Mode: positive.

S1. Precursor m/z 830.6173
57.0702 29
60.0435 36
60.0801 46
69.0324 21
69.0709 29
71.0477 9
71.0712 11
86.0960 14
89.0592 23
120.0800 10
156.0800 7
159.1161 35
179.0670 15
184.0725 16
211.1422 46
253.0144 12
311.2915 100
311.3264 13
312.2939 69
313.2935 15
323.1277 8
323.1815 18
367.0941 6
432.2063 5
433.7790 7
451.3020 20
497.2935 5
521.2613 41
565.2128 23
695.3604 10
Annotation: Small ions: 159.1161 C12H15+, 156.0800 C11H10N+, 120.0800 C8H10N+, 89.0592 C4H9O2+, 86.0960 C5H12N+, 60.0801 C3H10N+, 60.0435 C2H6NO+, 57.0702 C4H9+. Possible markers: 89.0592 (polyethylene glycol unit). RT = 8.0 min

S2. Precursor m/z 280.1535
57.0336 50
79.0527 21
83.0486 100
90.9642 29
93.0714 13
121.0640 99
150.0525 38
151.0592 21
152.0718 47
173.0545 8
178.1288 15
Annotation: Ion formula probably C15H22NO4+. Estimated probability 0.86. RT = 8.1 min.
Fragment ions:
121.0640 C8H9O+ loss of C7H13NO3
83.0486 C5H7O+ loss of C10H15NO3
57.0336 C3H5O+

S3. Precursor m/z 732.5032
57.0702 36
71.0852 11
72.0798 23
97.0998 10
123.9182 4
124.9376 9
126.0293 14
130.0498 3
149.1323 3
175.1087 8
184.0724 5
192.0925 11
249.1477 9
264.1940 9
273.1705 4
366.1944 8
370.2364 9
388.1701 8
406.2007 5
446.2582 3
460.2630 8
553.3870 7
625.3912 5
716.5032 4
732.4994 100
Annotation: Small ions: 149.1323 C11H17+, 130.0498 C5H8NO3+, 71.0852 C5H11+, 57.0702 C4H9+. RT = 8.1 min

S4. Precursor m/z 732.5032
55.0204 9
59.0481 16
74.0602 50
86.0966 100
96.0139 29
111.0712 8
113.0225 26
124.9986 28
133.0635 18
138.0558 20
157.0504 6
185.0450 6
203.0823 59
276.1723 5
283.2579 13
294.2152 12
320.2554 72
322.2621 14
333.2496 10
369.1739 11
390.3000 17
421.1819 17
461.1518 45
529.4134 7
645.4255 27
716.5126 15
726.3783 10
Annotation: Small ions: 113.0225 C5H5O3+, 86.0966 C5H12N+, 74.0602 C3H8NO+. Possible markers: 86.0966 (leucine or isoleucine immonium). RT = 8.1 min

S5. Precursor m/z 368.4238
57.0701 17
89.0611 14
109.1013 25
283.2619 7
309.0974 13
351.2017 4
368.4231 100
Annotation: The ion is C25H54N+. A better scan would help confirm this. RT = 8.1 min

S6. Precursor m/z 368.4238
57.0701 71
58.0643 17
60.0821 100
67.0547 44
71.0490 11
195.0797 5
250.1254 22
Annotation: Ion formula probably C25H54N+. A better scan would help confirm this. RT = 8.1 min

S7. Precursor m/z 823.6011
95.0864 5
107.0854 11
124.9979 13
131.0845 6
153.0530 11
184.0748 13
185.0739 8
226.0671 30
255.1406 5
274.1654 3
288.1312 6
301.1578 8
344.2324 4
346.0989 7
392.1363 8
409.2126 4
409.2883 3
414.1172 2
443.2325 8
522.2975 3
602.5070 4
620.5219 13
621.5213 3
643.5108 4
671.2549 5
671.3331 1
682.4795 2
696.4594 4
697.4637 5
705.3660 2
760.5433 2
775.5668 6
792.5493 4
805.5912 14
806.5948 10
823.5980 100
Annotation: Losses from the precursor: H2O to 805.5912, C8H13NO5 to 620.5219. Small ions: 107.0854 C8H11+, 95.0864 C7H11+. RT = 8.4 min

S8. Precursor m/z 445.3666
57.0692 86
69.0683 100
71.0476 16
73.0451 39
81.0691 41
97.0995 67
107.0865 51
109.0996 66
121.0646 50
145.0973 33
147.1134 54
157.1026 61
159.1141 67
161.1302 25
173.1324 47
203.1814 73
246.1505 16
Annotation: Ion formula probably C29H49O3+. Some main peaks are unassigned, so the spectrum may be mixed. RT = 8.5 min

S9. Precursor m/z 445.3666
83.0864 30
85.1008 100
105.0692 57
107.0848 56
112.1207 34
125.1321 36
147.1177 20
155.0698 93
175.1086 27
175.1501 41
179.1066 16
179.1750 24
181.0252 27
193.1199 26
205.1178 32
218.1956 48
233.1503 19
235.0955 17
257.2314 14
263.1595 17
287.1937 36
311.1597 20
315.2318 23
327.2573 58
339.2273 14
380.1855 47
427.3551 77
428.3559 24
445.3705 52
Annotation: Losses from the precursor: H2O to 427.3551. Tentative formulas, best first: C29H49O3+, score 0.95. If C29H49O3+: main product ions: 427.3551 C29H47O2+, 315.2318 C21H31O2+, 179.1066 C11H15O2+, 155.0698 C8H11O3+, 147.1177 C11H15+, 125.1321 C9H17+, 107.0848 C8H11+, 105.0692 C8H9+, 85.1008 C6H13+, 83.0864 C6H11+. RT = 8.5 min

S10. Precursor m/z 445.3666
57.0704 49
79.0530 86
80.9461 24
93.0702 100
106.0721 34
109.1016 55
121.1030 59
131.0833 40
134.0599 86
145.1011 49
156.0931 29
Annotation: Ion formula probably C29H49O3+. A better scan would help confirm this. RT = 8.5 min

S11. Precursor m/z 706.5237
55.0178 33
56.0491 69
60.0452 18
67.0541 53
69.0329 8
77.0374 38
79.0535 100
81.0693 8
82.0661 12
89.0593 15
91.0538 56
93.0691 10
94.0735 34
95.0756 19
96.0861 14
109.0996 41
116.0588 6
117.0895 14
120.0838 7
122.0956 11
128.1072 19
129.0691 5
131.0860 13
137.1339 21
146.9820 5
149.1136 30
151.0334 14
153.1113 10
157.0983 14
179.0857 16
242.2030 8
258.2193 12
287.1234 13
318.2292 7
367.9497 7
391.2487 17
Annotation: Ion formula probably C41H72NO8+. Estimated probability 0.54. RT = 8.5 min.
Fragment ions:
391.2487 C23H35O5+
179.0857 C14H11+
131.0860 C10H11+
129.0691 C10H9+
93.0691 C7H9+
91.0538 C7H7+
81.0693 C6H9+
79.0535 C6H7+
69.0329 C4H5O+
67.0541 C5H7+
55.0178 C3H3O+

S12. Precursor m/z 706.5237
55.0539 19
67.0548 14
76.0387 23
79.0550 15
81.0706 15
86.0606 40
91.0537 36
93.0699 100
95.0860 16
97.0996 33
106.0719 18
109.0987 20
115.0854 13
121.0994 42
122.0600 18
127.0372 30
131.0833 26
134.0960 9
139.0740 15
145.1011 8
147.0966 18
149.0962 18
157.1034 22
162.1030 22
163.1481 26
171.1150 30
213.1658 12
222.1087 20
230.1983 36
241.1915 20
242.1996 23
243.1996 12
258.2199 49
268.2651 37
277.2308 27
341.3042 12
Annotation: A weak lead: HexCer 35:4;O3, C41H73NO9, [M+H-H2O]+. A better scan would help confirm this. Estimated probability 0.70. RT = 8.5 min.
Fragment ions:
341.3042 C21H41O3+
163.1481 C12H19+
162.1030 C11H14O+•
149.0962 C10H13O+
145.1011 C11H13+
134.0960 C9H12N+
122.0600 C7H8NO+
95.0860 C7H11+
93.0699 C7H9+
91.0537 C7H7+
86.0606 C4H8NO+
81.0706 C6H9+
79.0550 C6H7+
76.0387 C2H6NO2+
67.0548 C5H7+
55.0539 C4H7+

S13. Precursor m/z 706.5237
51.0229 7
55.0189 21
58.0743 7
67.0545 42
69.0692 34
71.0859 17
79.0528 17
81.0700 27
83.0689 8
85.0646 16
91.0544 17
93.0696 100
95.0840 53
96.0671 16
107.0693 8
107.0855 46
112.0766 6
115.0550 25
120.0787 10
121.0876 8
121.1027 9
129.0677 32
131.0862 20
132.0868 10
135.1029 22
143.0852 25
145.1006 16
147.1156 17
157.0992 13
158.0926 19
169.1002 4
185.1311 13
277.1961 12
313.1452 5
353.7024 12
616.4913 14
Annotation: Ion formula probably C41H72NO8+. Estimated probability 0.54. RT = 8.5 min.
Fragment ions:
616.4913 C38H66NO5+ loss of C3H6O3
277.1961 C21H25+
169.1002 C13H13+
145.1006 C11H13+
143.0852 C11H11+
131.0862 C10H11+
115.0550 C9H7+
112.0766 C6H10NO+
107.0855 C8H11+
107.0693 C4H11O3+
93.0696 C7H9+
91.0544 C7H7+
85.0646 C5H9O+
81.0700 C6H9+
71.0859 C5H11+
69.0692 C5H9+
67.0545 C5H7+
51.0229 C4H3+

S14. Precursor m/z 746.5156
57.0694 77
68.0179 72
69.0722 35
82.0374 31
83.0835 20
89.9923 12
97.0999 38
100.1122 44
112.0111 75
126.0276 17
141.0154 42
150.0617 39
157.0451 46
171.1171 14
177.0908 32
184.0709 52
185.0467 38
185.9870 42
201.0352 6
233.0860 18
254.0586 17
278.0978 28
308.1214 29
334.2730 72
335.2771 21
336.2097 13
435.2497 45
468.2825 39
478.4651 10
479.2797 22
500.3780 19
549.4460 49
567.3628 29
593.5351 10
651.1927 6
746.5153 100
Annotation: Small ions: 171.1171 C13H15+, 100.1122 C6H14N+, 57.0694 C4H9+. RT = 8.6 min

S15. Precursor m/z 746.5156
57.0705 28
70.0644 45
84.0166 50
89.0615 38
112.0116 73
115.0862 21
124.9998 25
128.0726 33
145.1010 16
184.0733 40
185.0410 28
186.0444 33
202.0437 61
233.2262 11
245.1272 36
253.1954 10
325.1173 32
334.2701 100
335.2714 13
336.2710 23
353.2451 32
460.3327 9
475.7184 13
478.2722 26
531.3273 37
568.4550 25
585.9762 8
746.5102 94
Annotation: Small ions: 145.1010 C11H13+, 115.0862 C5H11N2O+, 70.0644 C4H8N+, 57.0705 C4H9+. Possible markers: 70.0644 (proline immonium). RT = 8.6 min

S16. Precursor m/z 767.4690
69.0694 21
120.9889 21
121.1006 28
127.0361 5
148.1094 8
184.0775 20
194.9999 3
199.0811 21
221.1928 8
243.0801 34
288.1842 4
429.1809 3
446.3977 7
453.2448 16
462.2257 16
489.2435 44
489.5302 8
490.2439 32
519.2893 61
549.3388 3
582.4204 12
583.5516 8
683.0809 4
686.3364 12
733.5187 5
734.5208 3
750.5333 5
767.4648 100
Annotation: Small ions: 121.1006 C9H13+, 69.0694 C5H9+. RT = 8.6 min

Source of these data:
Source: Tunicata
Mass spectrometer: 6545 Q-TOF LC/MS
Preparation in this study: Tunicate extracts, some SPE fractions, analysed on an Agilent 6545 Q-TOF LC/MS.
Material: tunicate
Method: Agilent 6545 Q-TOF LC/MS
Project: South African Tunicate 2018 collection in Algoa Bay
